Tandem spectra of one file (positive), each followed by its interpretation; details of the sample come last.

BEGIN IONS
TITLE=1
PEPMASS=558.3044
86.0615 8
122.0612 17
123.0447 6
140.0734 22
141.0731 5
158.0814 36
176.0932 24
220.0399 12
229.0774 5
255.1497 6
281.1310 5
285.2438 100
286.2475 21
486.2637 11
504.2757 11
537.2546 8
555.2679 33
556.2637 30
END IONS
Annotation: Neutral losses: 3 H2O to 504.2757. Fragments with one fitting formula: 140.0734 C7H10NO2+, 86.0615 C4H8NO+. No confident formula. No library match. Retention 5.8 min.

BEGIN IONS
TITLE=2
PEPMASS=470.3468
121.0649 6 C8H9O+
123.0432 4
123.0820 5 C8H11O+
145.0525 4
149.0548 4
151.0747 5 C9H11O2+
161.1339 4 C12H17+
173.1324 5 C13H17+
181.0828 4
207.1048 4 C12H15O3+
251.1280 4 C14H19O4+
287.1397 7
299.1360 7
311.0509 4
436.1909 5
452.3388 13 C26H46NO5+ loss of H2O
454.2321 4
470.3491 100 C26H48NO6+ (precursor)
END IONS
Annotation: Ion formula probably C26H48NO6+. A better scan would help confirm this. Confidence 0.74. Retention 4.5 min.

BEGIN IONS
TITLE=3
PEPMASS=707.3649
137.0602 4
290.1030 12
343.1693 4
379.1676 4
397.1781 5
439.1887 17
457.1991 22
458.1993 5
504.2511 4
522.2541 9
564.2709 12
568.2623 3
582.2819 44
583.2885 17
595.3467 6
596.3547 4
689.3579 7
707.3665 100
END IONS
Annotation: Neutral losses: H2O to 689.3579. Ranked ion formulas (unconfirmed): C38H51N4O9+ (score 0.12, explains 100%). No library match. Retention 4.9 min.

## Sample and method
Organism or sample type: Ceratotherium simum simum
Acquired on: maXis
Study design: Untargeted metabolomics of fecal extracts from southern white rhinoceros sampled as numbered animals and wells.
Material: feces
Extract: methanol
Method: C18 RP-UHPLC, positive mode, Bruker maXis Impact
Dataset: SD Zoo - TheWilds - Maxis
Accession: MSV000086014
